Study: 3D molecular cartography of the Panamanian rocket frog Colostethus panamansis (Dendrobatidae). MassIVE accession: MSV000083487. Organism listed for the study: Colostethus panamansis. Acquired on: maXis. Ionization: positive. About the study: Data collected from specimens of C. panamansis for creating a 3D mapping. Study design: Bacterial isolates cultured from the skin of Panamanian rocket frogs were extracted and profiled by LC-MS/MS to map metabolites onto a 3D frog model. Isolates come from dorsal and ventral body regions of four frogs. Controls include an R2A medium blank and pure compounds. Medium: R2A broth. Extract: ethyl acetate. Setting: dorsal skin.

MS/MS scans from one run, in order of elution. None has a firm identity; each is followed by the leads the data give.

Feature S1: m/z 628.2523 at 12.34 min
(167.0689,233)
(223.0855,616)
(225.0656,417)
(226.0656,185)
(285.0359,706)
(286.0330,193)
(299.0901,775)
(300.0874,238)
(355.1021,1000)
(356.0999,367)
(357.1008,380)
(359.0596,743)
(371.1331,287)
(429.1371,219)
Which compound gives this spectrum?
Reads as siloxane background ion. This scan alone may not settle the call. Confidence 0.78.

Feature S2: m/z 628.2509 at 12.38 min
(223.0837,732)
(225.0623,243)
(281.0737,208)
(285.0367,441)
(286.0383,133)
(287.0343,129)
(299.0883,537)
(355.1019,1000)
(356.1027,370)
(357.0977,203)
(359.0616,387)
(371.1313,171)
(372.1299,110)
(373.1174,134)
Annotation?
Reads as siloxane background ion. This scan alone may not settle the call. Confidence 0.87.

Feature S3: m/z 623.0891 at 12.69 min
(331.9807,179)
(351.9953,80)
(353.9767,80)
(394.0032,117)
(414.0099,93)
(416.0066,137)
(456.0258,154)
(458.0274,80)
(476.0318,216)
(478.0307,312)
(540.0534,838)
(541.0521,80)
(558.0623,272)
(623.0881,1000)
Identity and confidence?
Formula candidates: C18H29N2O18P2+ (score 0.16, explains 100%).

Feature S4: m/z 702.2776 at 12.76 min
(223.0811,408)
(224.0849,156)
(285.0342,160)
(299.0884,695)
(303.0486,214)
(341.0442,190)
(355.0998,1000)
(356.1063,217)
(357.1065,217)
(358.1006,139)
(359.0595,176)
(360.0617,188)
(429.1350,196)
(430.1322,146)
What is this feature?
Reads as siloxane background ion. This scan alone may not settle the call. Confidence 0.74.

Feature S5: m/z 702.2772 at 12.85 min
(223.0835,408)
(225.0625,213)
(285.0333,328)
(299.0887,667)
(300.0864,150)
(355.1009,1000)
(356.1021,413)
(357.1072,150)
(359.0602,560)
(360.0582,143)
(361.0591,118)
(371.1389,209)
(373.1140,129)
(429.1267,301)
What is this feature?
Reads as siloxane background ion. This scan alone may not settle the call. Confidence 0.76.

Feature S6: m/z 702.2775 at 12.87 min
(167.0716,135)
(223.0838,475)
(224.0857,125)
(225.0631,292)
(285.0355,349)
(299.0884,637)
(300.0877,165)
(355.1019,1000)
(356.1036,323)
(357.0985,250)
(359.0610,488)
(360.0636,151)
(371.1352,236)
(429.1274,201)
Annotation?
Reads as siloxane background ion. This scan alone may not settle the call. Confidence 0.84.

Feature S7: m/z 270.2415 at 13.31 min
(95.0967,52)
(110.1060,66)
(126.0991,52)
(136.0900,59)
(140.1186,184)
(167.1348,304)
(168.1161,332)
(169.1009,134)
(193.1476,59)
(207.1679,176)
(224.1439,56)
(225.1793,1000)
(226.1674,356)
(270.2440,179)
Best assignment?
Tentative composition C16H32NO2+. This scan alone may not settle the call. Some main peaks are unassigned, so the spectrum may be mixed.

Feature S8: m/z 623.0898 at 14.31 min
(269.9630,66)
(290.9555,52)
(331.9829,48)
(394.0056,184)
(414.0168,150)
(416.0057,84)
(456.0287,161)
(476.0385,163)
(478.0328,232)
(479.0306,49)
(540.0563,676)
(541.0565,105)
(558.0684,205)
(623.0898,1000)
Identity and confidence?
Formula candidates: C18H29N2O18P2+ (score 0.15, explains 100%).

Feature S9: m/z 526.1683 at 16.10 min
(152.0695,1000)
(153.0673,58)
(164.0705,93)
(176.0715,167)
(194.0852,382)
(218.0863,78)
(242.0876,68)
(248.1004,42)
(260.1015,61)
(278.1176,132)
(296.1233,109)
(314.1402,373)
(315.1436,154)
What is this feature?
Formula candidates: C22H28N3O12+ (score 0.10, explains 95%).

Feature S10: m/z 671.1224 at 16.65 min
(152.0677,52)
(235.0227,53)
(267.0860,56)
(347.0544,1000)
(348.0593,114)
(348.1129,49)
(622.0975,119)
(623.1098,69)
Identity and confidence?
Not annotated.

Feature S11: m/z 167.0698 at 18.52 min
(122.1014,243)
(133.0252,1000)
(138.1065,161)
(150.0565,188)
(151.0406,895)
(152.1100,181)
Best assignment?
Tentative composition C9H11O3+. This scan alone may not settle the call. Some main peaks are unassigned, so the spectrum may be mixed.

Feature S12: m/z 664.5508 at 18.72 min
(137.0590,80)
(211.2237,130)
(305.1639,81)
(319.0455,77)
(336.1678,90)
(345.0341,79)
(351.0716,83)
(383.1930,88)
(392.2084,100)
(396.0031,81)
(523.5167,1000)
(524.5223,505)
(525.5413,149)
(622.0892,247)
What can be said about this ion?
Formula candidates: C40H74NO6+ (score 0.22, explains 60%).

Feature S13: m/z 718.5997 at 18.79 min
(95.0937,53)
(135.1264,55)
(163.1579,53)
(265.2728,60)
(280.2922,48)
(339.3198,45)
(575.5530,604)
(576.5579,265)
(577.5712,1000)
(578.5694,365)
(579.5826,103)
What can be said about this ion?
Formula candidates: C44H80NO6+ (score 0.40, explains 63%).

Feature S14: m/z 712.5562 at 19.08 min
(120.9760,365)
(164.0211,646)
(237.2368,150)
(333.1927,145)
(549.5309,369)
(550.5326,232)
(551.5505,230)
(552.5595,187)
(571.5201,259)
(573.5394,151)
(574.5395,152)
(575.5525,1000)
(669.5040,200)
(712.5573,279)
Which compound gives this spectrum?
No confident match or formula.

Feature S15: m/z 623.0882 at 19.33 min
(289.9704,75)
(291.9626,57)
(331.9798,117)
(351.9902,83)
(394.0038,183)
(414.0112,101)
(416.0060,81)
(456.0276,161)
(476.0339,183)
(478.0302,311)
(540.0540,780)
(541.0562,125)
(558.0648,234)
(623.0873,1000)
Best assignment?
Formula candidates: C18H29N2O18P2+ (score 0.17, explains 100%).

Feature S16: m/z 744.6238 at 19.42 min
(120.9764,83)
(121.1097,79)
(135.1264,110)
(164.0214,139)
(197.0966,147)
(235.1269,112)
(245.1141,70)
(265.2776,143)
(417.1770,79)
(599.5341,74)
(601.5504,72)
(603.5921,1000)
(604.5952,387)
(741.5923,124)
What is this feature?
Unknown.

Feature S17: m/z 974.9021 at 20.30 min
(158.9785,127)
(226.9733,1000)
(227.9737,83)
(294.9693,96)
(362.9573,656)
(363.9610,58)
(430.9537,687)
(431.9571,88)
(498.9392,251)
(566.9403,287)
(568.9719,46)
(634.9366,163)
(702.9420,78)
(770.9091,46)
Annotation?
Tentative composition C62H120NO6+. This scan alone may not settle the call. Some main peaks are unassigned, so the spectrum may be mixed.

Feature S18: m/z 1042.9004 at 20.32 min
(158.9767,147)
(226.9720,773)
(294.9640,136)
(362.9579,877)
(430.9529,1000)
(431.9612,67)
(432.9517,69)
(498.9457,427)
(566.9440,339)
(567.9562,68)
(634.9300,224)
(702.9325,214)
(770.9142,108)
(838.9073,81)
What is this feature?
Tentative composition C63H121NNaO8+. This ion alone may not settle the call. Some main peaks are unassigned, so the spectrum may be mixed.
